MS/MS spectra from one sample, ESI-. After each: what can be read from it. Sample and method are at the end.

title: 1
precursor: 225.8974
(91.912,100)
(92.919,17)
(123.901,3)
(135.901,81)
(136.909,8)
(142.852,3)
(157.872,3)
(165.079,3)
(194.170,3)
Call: Reads as inorganic or metal-containing ion. (p = 0.80). It comes off at 13.5 min. Collision energy 35.

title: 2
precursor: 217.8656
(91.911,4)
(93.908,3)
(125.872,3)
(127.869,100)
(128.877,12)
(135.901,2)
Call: Reads as inorganic or metal-containing ion. (p = 0.80). It comes off at 13.5 min. Collision energy 35.

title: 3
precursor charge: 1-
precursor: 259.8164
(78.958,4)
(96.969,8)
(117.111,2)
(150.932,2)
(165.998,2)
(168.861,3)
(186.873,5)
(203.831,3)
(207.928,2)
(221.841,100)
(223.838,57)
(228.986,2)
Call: Reads as inorganic or metal-containing ion. (p = 0.80). It comes off at 13.5 min. Collision energy 35.

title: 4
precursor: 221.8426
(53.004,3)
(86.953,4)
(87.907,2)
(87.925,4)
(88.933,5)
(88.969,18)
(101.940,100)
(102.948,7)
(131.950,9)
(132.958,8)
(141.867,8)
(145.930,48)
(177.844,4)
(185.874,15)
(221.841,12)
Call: Reads as inorganic or metal-containing ion. (p = 0.80) The spectrum may be mixed. It comes off at 13.5 min. Collision energy 35.

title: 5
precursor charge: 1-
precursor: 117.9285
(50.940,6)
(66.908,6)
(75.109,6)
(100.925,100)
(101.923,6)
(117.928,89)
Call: Reads as inorganic or metal-containing ion. (p = 0.65). It comes off at 13.5 min. Collision energy 35.

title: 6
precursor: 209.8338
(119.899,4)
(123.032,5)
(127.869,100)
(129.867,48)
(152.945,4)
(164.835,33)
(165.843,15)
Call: Reads as inorganic or metal-containing ion. (p = 0.80). It comes off at 13.5 min. Collision energy 35.

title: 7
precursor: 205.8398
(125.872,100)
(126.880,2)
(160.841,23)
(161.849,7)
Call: Reads as inorganic or metal-containing ion. (p = 0.80). It comes off at 13.5 min. Collision energy 35.

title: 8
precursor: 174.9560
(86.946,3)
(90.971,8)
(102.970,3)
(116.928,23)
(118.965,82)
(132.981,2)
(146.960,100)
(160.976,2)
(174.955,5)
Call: Reads as calcium adduct ion (CaC3H3O6-). (p = 0.89). It comes off at 13.5 min. Collision energy 35.

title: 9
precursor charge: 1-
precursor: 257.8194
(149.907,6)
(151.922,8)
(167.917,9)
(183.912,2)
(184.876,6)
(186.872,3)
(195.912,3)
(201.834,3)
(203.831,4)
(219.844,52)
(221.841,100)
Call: Reads as inorganic or metal-containing ion. (p = 0.80). It comes off at 13.5 min. Collision energy 35.

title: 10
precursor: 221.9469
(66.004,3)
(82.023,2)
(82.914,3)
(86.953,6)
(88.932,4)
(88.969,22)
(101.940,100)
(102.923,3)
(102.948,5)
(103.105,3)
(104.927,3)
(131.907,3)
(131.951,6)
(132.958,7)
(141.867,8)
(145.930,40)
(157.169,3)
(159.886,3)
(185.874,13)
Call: Reads as inorganic or metal-containing ion. (p = 0.80). It comes off at 13.5 min. Collision energy 35.

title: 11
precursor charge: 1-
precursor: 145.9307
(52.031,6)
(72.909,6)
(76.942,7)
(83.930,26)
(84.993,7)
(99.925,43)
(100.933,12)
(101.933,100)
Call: Reads as inorganic or metal-containing ion. (p = 0.80). It comes off at 13.5 min. Collision energy 35.

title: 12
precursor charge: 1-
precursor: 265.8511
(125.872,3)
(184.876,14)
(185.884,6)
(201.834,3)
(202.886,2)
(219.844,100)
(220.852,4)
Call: Reads as inorganic or metal-containing ion. (p = 0.80). It comes off at 13.5 min. Collision energy 35.

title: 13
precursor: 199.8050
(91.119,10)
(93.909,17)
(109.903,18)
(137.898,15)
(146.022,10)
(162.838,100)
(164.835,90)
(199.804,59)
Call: Reads as inorganic or metal-containing ion. (p = 0.80). It comes off at 13.5 min. Collision energy 35.

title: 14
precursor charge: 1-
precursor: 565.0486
(78.958,50) <O3P->
(96.969,32) <H2O4P->
(111.019,7) <C4H3N2O2->
(138.979,3)
(150.979,3)
(158.924,13)
(192.990,3)
(211.000,11) <C5H8O7P->
(241.011,14) <C6H10O8P->
(272.956,9)
(280.021,5) <C8H11NO8P->
(305.016,2)
(320.977,5) <C6H11O11P2->
(323.027,100) <C9H12N2O9P->
(384.983,8) <C9H11N2O11P2->
(402.992,3)
(565.045,65) <C15H23N2O17P2- precursor>
Call: Ion C15H23N2O17P2-, likely [M-H]- of C15H24N2O17P2; structure open. (p = 1.00). It comes off at 13.6 min. Collision energy 35.
Chance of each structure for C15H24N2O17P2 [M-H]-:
Uridine diphosphate glucose, O=c1nc(O)ccn1C1OC(COP(=O)(O)OP(=O)(O)OC2OC(CO)C(O)C(O)C2O)C(O)C1O, p=0.30
other, p=0.70

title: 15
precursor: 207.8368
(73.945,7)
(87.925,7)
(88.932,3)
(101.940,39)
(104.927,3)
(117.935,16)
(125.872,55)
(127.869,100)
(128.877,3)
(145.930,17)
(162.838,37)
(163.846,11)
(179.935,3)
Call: Reads as inorganic or metal-containing ion. (p = 0.80) The spectrum may be mixed. It comes off at 13.6 min. Collision energy 35.

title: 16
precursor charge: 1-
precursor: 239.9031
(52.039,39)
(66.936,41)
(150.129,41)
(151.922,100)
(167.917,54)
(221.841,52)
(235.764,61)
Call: Reads as inorganic or metal-containing ion. (p = 0.65). It comes off at 13.6 min. Collision energy 35.

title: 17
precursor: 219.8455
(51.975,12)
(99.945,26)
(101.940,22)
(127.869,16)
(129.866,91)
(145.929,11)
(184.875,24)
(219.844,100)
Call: Reads as inorganic or metal-containing ion. (p = 0.80). It comes off at 13.6 min. Collision energy 35.

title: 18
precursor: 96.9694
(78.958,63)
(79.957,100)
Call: The ion is H2O4P-. Possibly formed in the source. The spectrum may be mixed. It comes off at 13.6 min. Collision energy 35.

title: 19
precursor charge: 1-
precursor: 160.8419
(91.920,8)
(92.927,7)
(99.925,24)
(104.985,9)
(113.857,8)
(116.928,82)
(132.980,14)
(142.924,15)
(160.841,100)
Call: Reads as inorganic or metal-containing ion. (p = 0.80). It comes off at 13.6 min. Collision energy 35.

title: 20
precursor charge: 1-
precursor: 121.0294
(92.026,29) <C6H4O-•>
(93.034,4) <C6H5O->
(104.078,3)
(108.074,3)
(121.029,100) <C7H5O2- precursor>
Call: Tentatively 4-hydroxybenzaldehyde, O=Cc1ccc(O)cc1 or a related isomer (C7H6O2, [M-H]-). (p = 0.52). It comes off at 13.6 min. Collision energy 35.
Chance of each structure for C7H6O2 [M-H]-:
4-hydroxybenzaldehyde, O=Cc1ccc(O)cc1, p=0.44
3-Hydroxybenzaldehyde, O=Cc1cccc(O)c1, p=0.13
2-Hydroxybenzaldehyde, O=Cc1ccccc1O, p=0.12
other, p=0.31

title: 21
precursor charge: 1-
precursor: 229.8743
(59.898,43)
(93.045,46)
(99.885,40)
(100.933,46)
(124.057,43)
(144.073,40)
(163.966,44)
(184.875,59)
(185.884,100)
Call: Reads as inorganic or metal-containing ion. (p = 0.65). It comes off at 13.6 min. Collision energy 35.

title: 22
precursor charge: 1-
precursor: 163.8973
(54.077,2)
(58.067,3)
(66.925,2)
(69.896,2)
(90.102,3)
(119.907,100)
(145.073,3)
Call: Reads as inorganic or metal-containing ion. (p = 0.65). It comes off at 13.6 min. Collision energy 35.

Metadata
Source: Homo sapiens
Mass spectrometer: Thermo Fusion Tribrid Orbitrap
Study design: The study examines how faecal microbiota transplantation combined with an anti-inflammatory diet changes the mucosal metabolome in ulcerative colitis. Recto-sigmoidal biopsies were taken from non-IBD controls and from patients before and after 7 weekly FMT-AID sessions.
Clinical group: ulcerative colitis
Treatment: before FMT-AID
Material: colon biopsy
Sample: sample source: Biopsy; factor: Pre-FMT
Data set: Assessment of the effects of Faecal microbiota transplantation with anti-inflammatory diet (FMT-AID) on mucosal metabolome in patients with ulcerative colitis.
